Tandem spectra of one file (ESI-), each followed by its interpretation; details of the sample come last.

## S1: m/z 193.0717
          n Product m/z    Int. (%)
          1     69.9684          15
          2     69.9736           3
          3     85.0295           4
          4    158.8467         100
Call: Tentative composition C7H13O6-. Much of the strong signal is not assigned to this ion.

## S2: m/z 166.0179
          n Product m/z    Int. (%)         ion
          1     79.9572          39
          2     80.9647          10     HO3S-
          3     81.8789           2
          4     99.9564           2
          5    102.0560           2  C4H8NO2-
          6    106.9807          13  C2H3O3S-
          7    124.0071          11 C2H6NO3S- taurine
          8    127.8703          13
          9    129.8670           6
         10    166.0179         100 C4H8NO4S- precursor
Call: [M-H]- of C4H9NO4S, probably N-Acetyltaurine, CC(=O)NCCS(=O)(=O)O. Class: Organic sulfonic acids and derivatives. (p = 0.73).
Ranked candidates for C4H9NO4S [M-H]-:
- 73% N-Acetyltaurine, CC(=O)NCCS(=O)(=O)O
- 27% none of these

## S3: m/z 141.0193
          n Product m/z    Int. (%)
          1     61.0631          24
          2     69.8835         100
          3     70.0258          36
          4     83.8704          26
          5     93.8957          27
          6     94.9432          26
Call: The ion is C6H5O4-. Much of the strong signal is not assigned to this ion.
